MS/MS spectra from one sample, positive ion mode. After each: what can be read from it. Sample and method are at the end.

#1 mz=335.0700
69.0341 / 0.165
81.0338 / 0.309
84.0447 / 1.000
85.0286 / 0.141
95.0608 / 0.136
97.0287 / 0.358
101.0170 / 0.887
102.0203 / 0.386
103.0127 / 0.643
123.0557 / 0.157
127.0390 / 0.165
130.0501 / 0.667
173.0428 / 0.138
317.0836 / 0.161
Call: Tentative formulas, best first: C15H15N2O5S+ (75% of fragment height). Small ions: 130.0501 C5H8NO3+, 127.0390 C6H7O3+, 123.0557 C6H7N2O+, 97.0287 C5H5O2+, 95.0608 C5H7N2+, 85.0286 C4H5O2+, 84.0447 C4H6NO+, 81.0338 C5H5O+, 69.0341 C4H5O+. It comes off at 19 s.

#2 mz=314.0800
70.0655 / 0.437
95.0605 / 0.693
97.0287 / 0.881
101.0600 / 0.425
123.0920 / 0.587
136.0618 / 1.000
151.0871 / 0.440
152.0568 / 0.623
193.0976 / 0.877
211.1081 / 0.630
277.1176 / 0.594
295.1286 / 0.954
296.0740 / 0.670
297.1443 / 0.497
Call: Small ions: 151.0871 C8H11N2O+, 136.0618 C5H6N5+, 123.0920 C7H11N2+, 101.0600 C5H9O2+, 97.0287 C5H5O2+, 95.0605 C5H7N2+, 70.0655 C4H8N+. It comes off at 20 s.

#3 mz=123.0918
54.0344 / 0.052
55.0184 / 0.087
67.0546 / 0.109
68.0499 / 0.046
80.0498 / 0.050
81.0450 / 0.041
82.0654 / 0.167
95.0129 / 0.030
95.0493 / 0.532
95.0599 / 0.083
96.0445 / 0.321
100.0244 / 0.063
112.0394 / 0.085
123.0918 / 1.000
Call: Composition C7H11N2+; not identified further. It comes off at 24 s.

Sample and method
Species: Homo sapiens
Mass spectrometer: Q Exactive
Extract: 80% methanol
Material: saliva
Time: waking
Data set: SEED - Saliva Dataset
